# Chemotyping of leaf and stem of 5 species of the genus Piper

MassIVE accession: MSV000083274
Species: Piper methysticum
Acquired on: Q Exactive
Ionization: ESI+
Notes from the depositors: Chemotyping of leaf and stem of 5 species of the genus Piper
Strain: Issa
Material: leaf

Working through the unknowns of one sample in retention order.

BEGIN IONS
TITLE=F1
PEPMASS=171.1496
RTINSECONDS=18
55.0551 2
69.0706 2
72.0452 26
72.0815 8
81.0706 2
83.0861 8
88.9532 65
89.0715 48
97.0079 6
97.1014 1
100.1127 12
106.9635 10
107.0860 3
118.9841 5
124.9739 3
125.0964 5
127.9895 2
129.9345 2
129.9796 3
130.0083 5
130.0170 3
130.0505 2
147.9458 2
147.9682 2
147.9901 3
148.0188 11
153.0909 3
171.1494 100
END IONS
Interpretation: Composition C9H19N2O+; not identified further.
Peaks: m/z 72.0452 C3H6NO+ (C6H13N lost) | m/z 72.0815 C4H10N+ (C5H9NO lost) | m/z 83.0861 C6H11+ (C3H8N2O lost) | m/z 89.0715 C3H9N2O+ (C6H10 lost) | m/z 100.1127 C6H14N+ (C3H5NO lost) | m/z 107.0860 C8H11+ (CH8N2O lost) | m/z 125.0964 C8H13O+ (CH6N2 lost) | m/z 171.1494 C9H19N2O+ precursor

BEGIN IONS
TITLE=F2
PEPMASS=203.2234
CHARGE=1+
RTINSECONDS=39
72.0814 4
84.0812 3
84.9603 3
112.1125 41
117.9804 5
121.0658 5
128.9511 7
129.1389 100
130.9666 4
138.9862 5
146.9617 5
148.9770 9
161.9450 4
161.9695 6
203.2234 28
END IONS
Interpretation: Likely Spermine, NCCCNCCCCNCCCN (C10H26N4, [M+H]+). Likely class: Organonitrogen compounds. This scan alone may not settle the call.
Peaks: m/z 129.1389 C7H17N2+ from *CCCCNCCCN | m/z 203.2234 C10H27N4+ precursor
Chance of each structure for C10H26N4 [M+H]+: Spermine, NCCCNCCCCNCCCN 0.86 | none of these 0.14

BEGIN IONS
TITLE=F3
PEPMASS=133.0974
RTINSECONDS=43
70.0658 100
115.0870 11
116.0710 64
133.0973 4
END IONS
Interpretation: Likely Ornithine, NCCCC(N)C(=O)O (C5H12N2O2, [M+H]+).
Peaks: m/z 70.0658 C4H8N+ (CH5NO2 lost) | m/z 115.0870 C5H11N2O+ (H2O lost) | m/z 116.0710 C5H10NO2+ (NH3 lost) | m/z 133.0973 C5H13N2O2+ precursor
Chance of each structure for C5H12N2O2 [M+H]+: Ornithine, NCCCC(N)C(=O)O 0.83 | none of these 0.17

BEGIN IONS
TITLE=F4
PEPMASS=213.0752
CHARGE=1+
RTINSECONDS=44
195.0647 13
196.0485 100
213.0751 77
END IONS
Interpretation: [M+K]+ of C6H14N4O2; best candidate, uncertain: Arginine, NC(N)=NCCCC(N)C(=O)O. Likely class: Carboxylic acids and derivatives. Another ion of the same compound would help confirm this.
Peaks: m/z 195.0647 C6H12KN4O+ (H2O lost) | m/z 196.0485 C6H11KN3O2+ (NH3 lost) | m/z 213.0751 C6H14KN4O2+ precursor

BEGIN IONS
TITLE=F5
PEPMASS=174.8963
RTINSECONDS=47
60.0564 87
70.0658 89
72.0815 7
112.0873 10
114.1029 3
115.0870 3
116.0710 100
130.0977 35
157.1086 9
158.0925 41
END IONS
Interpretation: No annotation.

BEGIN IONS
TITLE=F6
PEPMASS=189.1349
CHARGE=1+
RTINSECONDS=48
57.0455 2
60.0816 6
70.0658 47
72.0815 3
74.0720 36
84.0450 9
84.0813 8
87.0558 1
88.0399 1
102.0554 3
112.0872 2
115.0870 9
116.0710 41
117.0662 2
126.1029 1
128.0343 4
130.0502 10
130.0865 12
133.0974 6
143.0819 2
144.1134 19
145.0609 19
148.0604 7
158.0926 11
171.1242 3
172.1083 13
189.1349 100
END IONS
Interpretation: Likely Targinine, CNC(=N)NCCCC(N)C(=O)O (C7H16N4O2, [M+H]+).
Peaks: m/z 60.0816 C3H10N+ | m/z 70.0658 C4H8N+ | m/z 72.0815 C4H10N+ | m/z 84.0450 C4H6NO+ | m/z 84.0813 C5H10N+ | m/z 102.0554 C4H8NO2+ from *CCC(N)C(=O)O | m/z 112.0872 C5H10N3+ (C2H7NO2 lost) | m/z 115.0870 C5H11N2O+ (C2H6N2O lost) | m/z 116.0710 C5H10NO2+ from *CCCC(N)C(=O)O | m/z 117.0662 C4H9N2O2+ (C3H8N2 lost) | m/z 130.0865 C6H12NO2+ (CH5N3 lost) | m/z 133.0974 C5H13N2O2+ from *NCCCC(N)C(=O)O | m/z 144.1134 C6H14N3O+ (CH3NO lost) | m/z 158.0926 C6H12N3O2+ (CH5N lost) | m/z 171.1242 C7H15N4O+ (H2O lost) | m/z 172.1083 C7H14N3O2+ (NH3 lost) | m/z 189.1349 C7H17N4O2+ precursor
Chance of each structure for C7H16N4O2 [M+H]+: Targinine, CNC(=N)NCCCC(N)C(=O)O 0.78 | none of these 0.22

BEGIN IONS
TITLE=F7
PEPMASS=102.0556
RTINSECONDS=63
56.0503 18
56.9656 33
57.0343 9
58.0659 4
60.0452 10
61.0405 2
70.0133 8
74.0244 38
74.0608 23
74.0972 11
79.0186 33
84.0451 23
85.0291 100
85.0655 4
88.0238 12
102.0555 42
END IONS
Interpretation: C4H8NO2+; most likely C4H7NO2 as [M+H]+. No structure assigned.
Peaks: m/z 56.0503 C3H6N+ (CH2O2 lost) | m/z 57.0343 C3H5O+ (CH3NO lost) | m/z 58.0659 C3H8N+ (CO2 lost) | m/z 60.0452 C2H6NO+ (C2H2O lost) | m/z 74.0244 C2H4NO2+ (C2H4 lost) | m/z 74.0608 C3H8NO+ (CO lost) | m/z 84.0451 C4H6NO+ (H2O lost) | m/z 85.0291 C4H5O2+ (NH3 lost) | m/z 102.0555 C4H8NO2+ precursor
Chance of each structure for C4H7NO2 [M+H]+: Acetoacetamide, CC(=O)CC(N)=O 0.33 | none of these 0.67

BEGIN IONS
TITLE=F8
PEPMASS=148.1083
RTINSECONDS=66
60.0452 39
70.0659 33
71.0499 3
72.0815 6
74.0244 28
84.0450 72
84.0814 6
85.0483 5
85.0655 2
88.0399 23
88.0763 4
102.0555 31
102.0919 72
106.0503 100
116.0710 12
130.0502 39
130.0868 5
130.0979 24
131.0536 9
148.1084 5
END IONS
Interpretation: Composition C5H14N3O2+; not identified further.
Peaks: m/z 60.0452 C2H6NO+ (C3H8N2O lost) | m/z 70.0659 C4H8N+ (CH6N2O2 lost) | m/z 72.0815 C4H10N+ (CH4N2O2 lost) | m/z 74.0244 C2H4NO2+ (C3H10N2 lost) | m/z 84.0450 C4H6NO+ (CH8N2O lost) | m/z 88.0399 C3H6NO2+ (C2H8N2 lost) | m/z 88.0763 C4H10NO+ (CH4N2O lost) | m/z 102.0555 C4H8NO2+ (CH6N2 lost) | m/z 130.0979 C5H12N3O+ (H2O lost) | m/z 148.1084 C5H14N3O2+ precursor
Chance of each structure for C5H13N3O2 [M+H]+: 2-(4,4-dihydroxybutyl)guanidine, NC(N)=NCCCC(O)O 0.15 | 2-amino-5-hydrazinylpentanoic acid, NNCCCC(N)C(=O)O 0.07 | none of these 0.78

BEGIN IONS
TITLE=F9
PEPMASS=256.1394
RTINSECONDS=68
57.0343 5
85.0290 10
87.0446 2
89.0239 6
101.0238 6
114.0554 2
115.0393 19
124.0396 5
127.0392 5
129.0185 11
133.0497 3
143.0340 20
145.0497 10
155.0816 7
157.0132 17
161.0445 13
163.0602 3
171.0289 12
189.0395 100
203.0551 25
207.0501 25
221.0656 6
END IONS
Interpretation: Composition C9H22NO7+; not identified further. This scan alone may not settle the call. Some main peaks are unassigned, so the spectrum may be mixed.

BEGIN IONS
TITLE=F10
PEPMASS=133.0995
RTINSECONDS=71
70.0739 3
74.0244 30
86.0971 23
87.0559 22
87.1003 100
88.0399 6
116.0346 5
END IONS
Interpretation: Low-mass fragments fit 88.0399 C3H6NO2+, 87.0559 C3H7N2O+.

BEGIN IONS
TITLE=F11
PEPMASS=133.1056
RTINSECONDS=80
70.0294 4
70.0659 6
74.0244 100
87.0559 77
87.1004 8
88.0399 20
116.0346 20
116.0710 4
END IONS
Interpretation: Tentative composition C6H14NO2+. The selected precursor is its M+1 isotope peak.

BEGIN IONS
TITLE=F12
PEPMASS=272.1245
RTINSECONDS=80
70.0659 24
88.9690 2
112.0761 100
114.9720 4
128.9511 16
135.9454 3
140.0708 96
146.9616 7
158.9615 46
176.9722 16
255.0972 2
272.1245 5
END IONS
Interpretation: C11H18N3O5+; most likely C11H17N3O5 as [M+H]+. No structure assigned.
Peaks: m/z 70.0659 C4H8N+ | m/z 112.0761 C6H10NO+ | m/z 140.0708 C7H10NO2+ | m/z 272.1245 C11H18N3O5+ precursor
Chance of each structure for C11H17N3O5 [M+H]+: CC(=O)N1CCCC1C(=O)NCC(=O)NCC(=O)O 0.09 | CC(=O)N1CCCC1C(=O)NC(CC(N)=O)C(=O)O (in silico) 0.03 | none of these 0.88

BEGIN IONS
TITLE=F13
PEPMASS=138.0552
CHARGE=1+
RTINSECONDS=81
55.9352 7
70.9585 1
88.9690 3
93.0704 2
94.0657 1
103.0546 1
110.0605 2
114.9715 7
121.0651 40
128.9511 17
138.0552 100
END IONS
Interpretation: Composition C7H8NO2+; not identified further. Possibly formed in the source.

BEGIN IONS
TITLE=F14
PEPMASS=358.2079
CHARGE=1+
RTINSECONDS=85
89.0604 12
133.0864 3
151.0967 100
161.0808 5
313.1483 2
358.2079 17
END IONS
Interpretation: Ranked ion formulas (unconfirmed): C14H32NO9+ (75% of fragment height). If right, neutral C14H28O9, [M+NH4]+. Assuming C14H32NO9+: peaks explained: 161.0808 C7H13O4+, 151.0967 C6H15O4+, 89.0604 C4H9O2+.

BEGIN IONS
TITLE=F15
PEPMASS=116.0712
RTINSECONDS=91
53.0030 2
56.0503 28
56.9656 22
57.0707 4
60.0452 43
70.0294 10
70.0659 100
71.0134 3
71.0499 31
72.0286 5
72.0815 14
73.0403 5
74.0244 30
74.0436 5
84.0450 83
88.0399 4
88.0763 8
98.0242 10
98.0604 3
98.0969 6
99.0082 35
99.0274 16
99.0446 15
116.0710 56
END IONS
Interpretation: C5H10NO2+; most likely C5H9NO2 as [M+H]+. No structure assigned.
Peaks: m/z 56.0503 C3H6N+ (C2H4O2 lost) | m/z 60.0452 C2H6NO+ (C3H4O lost) | m/z 70.0294 C3H4NO+ (C2H6O lost) | m/z 70.0659 C4H8N+ (CH2O2 lost) | m/z 71.0499 C4H7O+ (CH3NO lost) | m/z 72.0815 C4H10N+ (CO2 lost) | m/z 74.0244 C2H4NO2+ (C3H6 lost) | m/z 84.0450 C4H6NO+ (CH4O lost) | m/z 88.0763 C4H10NO+ (CO lost) | m/z 99.0446 C5H7O2+ (NH3 lost) | m/z 116.0710 C5H10NO2+ precursor
